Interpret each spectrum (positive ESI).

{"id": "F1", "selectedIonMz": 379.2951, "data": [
  {"mz": 105.0694, "intensity": 120, "assignment": "C8H9+"},
  {"mz": 109.1005, "intensity": 113, "assignment": "C8H13+"},
  {"mz": 119.0844, "intensity": 84, "assignment": "C9H11+"},
  {"mz": 123.1156, "intensity": 107, "assignment": "C9H15+"},
  {"mz": 129.0700, "intensity": 164, "assignment": "C10H9+"},
  {"mz": 131.0849, "intensity": 85, "assignment": "C10H11+"},
  {"mz": 135.0816, "intensity": 174},
  {"mz": 143.0843, "intensity": 166, "assignment": "C11H11+"},
  {"mz": 147.0792, "intensity": 383, "assignment": "C10H11O+"},
  {"mz": 149.0933, "intensity": 83},
  {"mz": 151.0748, "intensity": 262, "assignment": "C9H11O2+"},
  {"mz": 157.1008, "intensity": 175, "assignment": "C12H13+"},
  {"mz": 161.0955, "intensity": 162, "assignment": "C11H13O+"},
  {"mz": 163.0740, "intensity": 432, "assignment": "C10H11O2+"},
  {"mz": 171.1155, "intensity": 161, "assignment": "C13H15+"},
  {"mz": 175.0744, "intensity": 263, "assignment": "C11H11O2+"},
  {"mz": 175.1119, "intensity": 202, "assignment": "C12H15O+"},
  {"mz": 177.0917, "intensity": 100},
  {"mz": 185.0952, "intensity": 200, "assignment": "C13H13O+"},
  {"mz": 185.1313, "intensity": 135, "assignment": "C14H17+"},
  {"mz": 189.0905, "intensity": 170, "assignment": "C12H13O2+"},
  {"mz": 189.1259, "intensity": 151, "assignment": "C13H17O+"},
  {"mz": 199.1100, "intensity": 98, "assignment": "C14H15O+"},
  {"mz": 203.1068, "intensity": 215, "assignment": "C13H15O2+"},
  {"mz": 227.1781, "intensity": 169},
  {"mz": 245.1896, "intensity": 285, "assignment": "C17H25O+"},
  {"mz": 255.1726, "intensity": 192},
  {"mz": 273.1826, "intensity": 407},
  {"mz": 274.1924, "intensity": 102, "assignment": "C18H26O2+•"},
  {"mz": 290.2101, "intensity": 174, "assignment": "C18H28NO2+ loss of C4H11NO"},
  {"mz": 302.2086, "intensity": 87},
  {"mz": 344.2572, "intensity": 892, "assignment": "C22H34NO2+ loss of H2O + NH3"},
  {"mz": 345.2589, "intensity": 110},
  {"mz": 361.2832, "intensity": 999, "assignment": "C22H37N2O2+ loss of H2O"},
  {"mz": 362.2860, "intensity": 171},
  {"mz": 379.2951, "intensity": 144, "assignment": "C22H39N2O3+ precursor"}
]}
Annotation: Likely formula C22H38N2O3 ([M+H]+, ion C22H39N2O3+). Confidence 0.77. It comes off at 387 s.

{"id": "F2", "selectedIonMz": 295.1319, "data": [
  {"mz": 93.0686, "intensity": 140, "assignment": "C7H9+"},
  {"mz": 95.0801, "intensity": 85},
  {"mz": 96.0809, "intensity": 95},
  {"mz": 102.9972, "intensity": 93},
  {"mz": 103.0514, "intensity": 174},
  {"mz": 103.0698, "intensity": 99},
  {"mz": 107.0481, "intensity": 924, "assignment": "C7H7O+"},
  {"mz": 108.0549, "intensity": 95},
  {"mz": 108.0857, "intensity": 84},
  {"mz": 116.0769, "intensity": 88},
  {"mz": 119.0885, "intensity": 88},
  {"mz": 121.0646, "intensity": 999, "assignment": "C8H9O+"},
  {"mz": 122.0670, "intensity": 144},
  {"mz": 133.9730, "intensity": 84},
  {"mz": 136.0121, "intensity": 97},
  {"mz": 143.0865, "intensity": 117},
  {"mz": 145.0631, "intensity": 287},
  {"mz": 145.1075, "intensity": 106},
  {"mz": 147.0799, "intensity": 335, "assignment": "C10H11O+"},
  {"mz": 149.0577, "intensity": 139},
  {"mz": 150.0573, "intensity": 124},
  {"mz": 163.0397, "intensity": 91},
  {"mz": 168.1043, "intensity": 93},
  {"mz": 169.1002, "intensity": 90, "assignment": "C13H13+"},
  {"mz": 170.1046, "intensity": 100},
  {"mz": 171.0801, "intensity": 205, "assignment": "C12H11O+"},
  {"mz": 173.0622, "intensity": 145},
  {"mz": 180.1052, "intensity": 155},
  {"mz": 184.0818, "intensity": 86},
  {"mz": 188.0932, "intensity": 86},
  {"mz": 195.0914, "intensity": 113},
  {"mz": 197.0313, "intensity": 95},
  {"mz": 203.1438, "intensity": 94},
  {"mz": 246.1166, "intensity": 93},
  {"mz": 261.0940, "intensity": 88},
  {"mz": 265.0887, "intensity": 85}
]}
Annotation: Best ion formula, uncertain: C19H19O3+. Confidence 0.89. It comes off at 404 s.
Candidates for C19H20O4 [M+H-H2O]+, with the chance of each: m-(beta-Acetyl-alpha-ethyl-p-hydroxyphenethyl)benzoic acid, CCC(c1cccc(C(=O)O)c1)C(C(C)=O)c1ccc(O)cc1 (0.14); other (0.86)

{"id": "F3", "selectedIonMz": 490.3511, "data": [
  {"mz": 105.0699, "intensity": 84, "assignment": "C8H9+"},
  {"mz": 121.0634, "intensity": 193, "assignment": "C8H9O+"},
  {"mz": 137.0602, "intensity": 79},
  {"mz": 147.1115, "intensity": 197},
  {"mz": 149.1255, "intensity": 106},
  {"mz": 155.0883, "intensity": 79},
  {"mz": 156.1029, "intensity": 111},
  {"mz": 159.1154, "intensity": 81, "assignment": "C12H15+"},
  {"mz": 161.0922, "intensity": 98},
  {"mz": 163.1108, "intensity": 110, "assignment": "C11H15O+"},
  {"mz": 165.0892, "intensity": 122},
  {"mz": 178.1230, "intensity": 149},
  {"mz": 179.1077, "intensity": 114},
  {"mz": 180.1019, "intensity": 84, "assignment": "C10H14NO2+"},
  {"mz": 192.9566, "intensity": 78},
  {"mz": 195.1136, "intensity": 89},
  {"mz": 201.1288, "intensity": 77},
  {"mz": 227.1772, "intensity": 105},
  {"mz": 255.2068, "intensity": 334},
  {"mz": 273.2195, "intensity": 452, "assignment": "C19H29O+"},
  {"mz": 295.1782, "intensity": 86},
  {"mz": 313.2040, "intensity": 110, "assignment": "C20H27NO2+•"},
  {"mz": 315.1927, "intensity": 74, "assignment": "C20H27O3+"},
  {"mz": 357.2739, "intensity": 85},
  {"mz": 383.2948, "intensity": 215, "assignment": "C26H39O2+"},
  {"mz": 386.3482, "intensity": 77},
  {"mz": 412.3188, "intensity": 271, "assignment": "C27H42NO2+ loss of C2H6O3"},
  {"mz": 413.3217, "intensity": 156},
  {"mz": 430.3297, "intensity": 999, "assignment": "C27H44NO3+ loss of C2H4O2"},
  {"mz": 431.3312, "intensity": 131},
  {"mz": 432.3300, "intensity": 116},
  {"mz": 472.3295, "intensity": 149},
  {"mz": 473.3434, "intensity": 74},
  {"mz": 487.2921, "intensity": 128},
  {"mz": 488.2777, "intensity": 99},
  {"mz": 490.3521, "intensity": 231, "assignment": "C29H48NO5+ precursor"}
]}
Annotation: Best ion formula, uncertain: C29H48NO5+. Confidence 0.80. It comes off at 407 s.
Candidates for C29H47NO5 [M+H]+, with the chance of each: CC(=O)OC1CC2C3CCC4C(=O)C(O)CCC4(C)C3CCC2(C)C1C(C)C1NCC(C)CC1O (0.14); CC(=O)OC1CC(CO)CNC12OC1CC3C4CCC5CC(O)CCC5(C)C4CCC3(C)C1C2C (in silico) (0.03); other (0.83)

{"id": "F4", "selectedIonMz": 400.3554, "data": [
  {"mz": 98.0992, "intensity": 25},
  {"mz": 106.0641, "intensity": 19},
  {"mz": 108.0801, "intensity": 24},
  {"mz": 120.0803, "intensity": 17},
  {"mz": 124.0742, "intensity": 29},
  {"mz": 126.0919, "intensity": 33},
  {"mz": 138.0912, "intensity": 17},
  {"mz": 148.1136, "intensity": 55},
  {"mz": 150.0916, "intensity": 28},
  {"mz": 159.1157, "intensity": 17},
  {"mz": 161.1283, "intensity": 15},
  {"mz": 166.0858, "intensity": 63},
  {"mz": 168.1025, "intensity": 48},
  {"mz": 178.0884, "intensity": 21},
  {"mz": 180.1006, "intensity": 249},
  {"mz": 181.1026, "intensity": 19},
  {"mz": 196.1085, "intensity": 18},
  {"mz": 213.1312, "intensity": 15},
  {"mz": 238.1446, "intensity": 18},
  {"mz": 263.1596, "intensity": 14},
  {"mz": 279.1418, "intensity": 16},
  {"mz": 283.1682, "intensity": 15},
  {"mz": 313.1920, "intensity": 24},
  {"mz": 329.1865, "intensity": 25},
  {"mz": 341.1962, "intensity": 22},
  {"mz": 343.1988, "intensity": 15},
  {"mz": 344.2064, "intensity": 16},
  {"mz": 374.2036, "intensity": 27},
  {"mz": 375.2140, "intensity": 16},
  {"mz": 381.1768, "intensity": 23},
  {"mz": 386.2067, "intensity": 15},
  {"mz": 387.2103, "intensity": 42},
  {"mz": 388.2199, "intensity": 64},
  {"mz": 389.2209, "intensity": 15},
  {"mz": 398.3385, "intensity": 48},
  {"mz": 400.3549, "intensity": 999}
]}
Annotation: Best ion formula, uncertain: C27H46NO+. This scan alone may not settle the call. It comes off at 390 s.

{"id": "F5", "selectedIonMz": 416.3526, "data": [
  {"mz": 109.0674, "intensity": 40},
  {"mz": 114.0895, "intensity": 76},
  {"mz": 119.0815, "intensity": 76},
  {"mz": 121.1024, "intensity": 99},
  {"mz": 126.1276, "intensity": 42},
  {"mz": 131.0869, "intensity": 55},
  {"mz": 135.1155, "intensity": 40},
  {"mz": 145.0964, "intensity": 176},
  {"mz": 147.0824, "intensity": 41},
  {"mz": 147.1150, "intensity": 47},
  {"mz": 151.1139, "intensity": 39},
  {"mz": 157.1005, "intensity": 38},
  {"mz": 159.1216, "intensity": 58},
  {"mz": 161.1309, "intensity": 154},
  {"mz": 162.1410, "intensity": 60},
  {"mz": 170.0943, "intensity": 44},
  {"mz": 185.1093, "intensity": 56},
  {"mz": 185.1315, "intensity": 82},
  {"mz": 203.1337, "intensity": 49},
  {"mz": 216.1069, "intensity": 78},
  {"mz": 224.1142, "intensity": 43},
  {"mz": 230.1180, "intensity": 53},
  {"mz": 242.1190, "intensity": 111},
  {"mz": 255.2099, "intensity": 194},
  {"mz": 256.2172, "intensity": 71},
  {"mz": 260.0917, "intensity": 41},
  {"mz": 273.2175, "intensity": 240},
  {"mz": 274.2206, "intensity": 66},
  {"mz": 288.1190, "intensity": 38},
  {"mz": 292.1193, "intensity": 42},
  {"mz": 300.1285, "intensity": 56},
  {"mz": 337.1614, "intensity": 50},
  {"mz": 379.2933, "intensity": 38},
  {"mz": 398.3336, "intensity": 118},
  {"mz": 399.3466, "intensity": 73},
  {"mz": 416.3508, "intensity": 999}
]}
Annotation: Best ion formula, uncertain: C27H46NO2+. It comes off at 408 s.

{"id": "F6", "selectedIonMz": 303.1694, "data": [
  {"mz": 108.0798, "intensity": 141, "assignment": "C7H10N+"},
  {"mz": 124.0742, "intensity": 135},
  {"mz": 134.0957, "intensity": 96, "assignment": "C9H12N+"},
  {"mz": 148.0731, "intensity": 219},
  {"mz": 149.0777, "intensity": 79},
  {"mz": 150.0903, "intensity": 235, "assignment": "C9H12NO+"},
  {"mz": 159.0836, "intensity": 81},
  {"mz": 166.0850, "intensity": 130, "assignment": "C9H12NO2+"},
  {"mz": 180.1055, "intensity": 177},
  {"mz": 181.0988, "intensity": 103},
  {"mz": 184.1005, "intensity": 112},
  {"mz": 187.1215, "intensity": 119, "assignment": "C12H15N2+"},
  {"mz": 188.1053, "intensity": 87, "assignment": "C12H14NO+"},
  {"mz": 193.0945, "intensity": 87},
  {"mz": 198.1248, "intensity": 100},
  {"mz": 199.0856, "intensity": 82, "assignment": "C12H11N2O+"},
  {"mz": 199.1236, "intensity": 97},
  {"mz": 200.0990, "intensity": 86},
  {"mz": 201.1097, "intensity": 102},
  {"mz": 202.1257, "intensity": 106},
  {"mz": 214.1127, "intensity": 113},
  {"mz": 215.1159, "intensity": 617, "assignment": "C13H15N2O+ loss of C4H8O2"},
  {"mz": 215.1569, "intensity": 91},
  {"mz": 227.1077, "intensity": 86},
  {"mz": 228.1260, "intensity": 185, "assignment": "C14H16N2O+•"},
  {"mz": 229.1310, "intensity": 326},
  {"mz": 230.1397, "intensity": 150, "assignment": "C14H18N2O+•"},
  {"mz": 231.1490, "intensity": 106, "assignment": "C14H19N2O+ loss of C3H4O2"},
  {"mz": 243.1476, "intensity": 999, "assignment": "C15H19N2O+ loss of C2H4O2"},
  {"mz": 244.1503, "intensity": 170},
  {"mz": 245.1225, "intensity": 127},
  {"mz": 274.1304, "intensity": 78},
  {"mz": 275.1744, "intensity": 90, "assignment": "C16H23N2O2+ loss of CO"},
  {"mz": 285.1646, "intensity": 88},
  {"mz": 288.1516, "intensity": 118},
  {"mz": 303.1725, "intensity": 224, "assignment": "C17H23N2O3+ precursor"}
]}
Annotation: Tentatively CCC1=C(C)C(=O)NC1=Cc1[nH]c(C)c(CCC(=O)O)c1C or a related isomer (C17H22N2O3, [M+H]+). Confidence 0.51. It comes off at 388 s.
Candidates for C17H22N2O3 [M+H]+, with the chance of each: CCC1=C(C)C(=O)NC1=Cc1[nH]c(C)c(CCC(=O)O)c1C (0.19); CCC1=C(CC)C(=Cc2[nH]cc(CCC(=O)O)c2C)NC1=O (0.04); CCC1=C(C)C(=O)NC1=Cc1cc(C)c(CCCC(=O)O)[nH]1 (0.03); other (0.74)

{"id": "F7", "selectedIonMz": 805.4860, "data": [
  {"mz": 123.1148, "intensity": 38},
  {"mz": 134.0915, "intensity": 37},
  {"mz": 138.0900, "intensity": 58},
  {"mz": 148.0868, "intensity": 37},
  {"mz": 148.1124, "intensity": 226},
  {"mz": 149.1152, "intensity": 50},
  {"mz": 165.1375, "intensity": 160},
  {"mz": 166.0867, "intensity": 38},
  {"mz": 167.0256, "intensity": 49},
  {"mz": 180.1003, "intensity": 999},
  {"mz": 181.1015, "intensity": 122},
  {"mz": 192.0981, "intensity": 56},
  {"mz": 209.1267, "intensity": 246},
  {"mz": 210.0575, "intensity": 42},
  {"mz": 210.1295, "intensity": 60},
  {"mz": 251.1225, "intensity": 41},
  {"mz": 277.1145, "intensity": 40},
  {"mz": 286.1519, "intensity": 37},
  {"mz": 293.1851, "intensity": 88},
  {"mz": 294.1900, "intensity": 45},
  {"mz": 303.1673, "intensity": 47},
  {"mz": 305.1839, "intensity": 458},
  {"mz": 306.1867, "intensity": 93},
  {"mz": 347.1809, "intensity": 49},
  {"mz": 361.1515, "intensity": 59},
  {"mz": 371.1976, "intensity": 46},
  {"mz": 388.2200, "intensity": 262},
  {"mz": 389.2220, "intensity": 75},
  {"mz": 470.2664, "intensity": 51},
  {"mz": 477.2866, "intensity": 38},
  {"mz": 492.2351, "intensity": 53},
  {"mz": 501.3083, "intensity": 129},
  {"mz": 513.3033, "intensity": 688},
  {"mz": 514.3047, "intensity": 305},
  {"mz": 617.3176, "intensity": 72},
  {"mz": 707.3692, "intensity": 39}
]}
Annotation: Small ions: 165.1375 C10H17N2+, 148.1124 C10H14N+. No confident formula. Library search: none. It comes off at 398 s.

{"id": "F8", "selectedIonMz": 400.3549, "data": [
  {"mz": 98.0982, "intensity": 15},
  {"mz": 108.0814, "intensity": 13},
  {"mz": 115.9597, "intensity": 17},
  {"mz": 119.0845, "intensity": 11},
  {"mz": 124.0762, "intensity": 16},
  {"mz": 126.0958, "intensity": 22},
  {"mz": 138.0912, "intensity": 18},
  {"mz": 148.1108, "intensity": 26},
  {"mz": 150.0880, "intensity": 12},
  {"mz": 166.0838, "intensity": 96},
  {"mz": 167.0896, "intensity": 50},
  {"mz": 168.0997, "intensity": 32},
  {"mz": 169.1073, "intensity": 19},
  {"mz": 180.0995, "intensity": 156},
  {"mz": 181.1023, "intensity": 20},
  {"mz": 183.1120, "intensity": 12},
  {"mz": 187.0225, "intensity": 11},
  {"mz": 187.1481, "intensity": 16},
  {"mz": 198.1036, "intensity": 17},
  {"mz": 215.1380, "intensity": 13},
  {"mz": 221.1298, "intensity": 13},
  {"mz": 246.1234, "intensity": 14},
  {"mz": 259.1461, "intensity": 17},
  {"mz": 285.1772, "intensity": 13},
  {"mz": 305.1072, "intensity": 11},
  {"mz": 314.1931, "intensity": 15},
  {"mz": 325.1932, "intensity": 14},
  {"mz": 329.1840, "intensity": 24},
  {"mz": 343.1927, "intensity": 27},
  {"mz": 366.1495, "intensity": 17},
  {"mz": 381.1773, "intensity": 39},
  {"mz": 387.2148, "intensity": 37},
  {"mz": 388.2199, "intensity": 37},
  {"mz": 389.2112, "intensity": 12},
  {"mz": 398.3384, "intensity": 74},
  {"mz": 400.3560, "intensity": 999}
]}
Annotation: Small ions: 169.1073 C7H13N4O+, 148.1108 C10H14N+, 138.0912 C8H12NO+, 119.0845 C9H11+. No confident formula. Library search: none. It comes off at 389 s.

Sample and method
The study covers: Homo sapiens, Rattus norvegicus
Acquired on: maXis
Preparation in this study: Stool extracts, C18 reversed-phase UHPLC, Bruker maXis Impact QTOF, positive polarity LC-MS/MS.
Method: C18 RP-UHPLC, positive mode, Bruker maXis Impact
Material: stool
Dataset: Global Stool Dataset - C18-LC-MS/MS Positive polarity
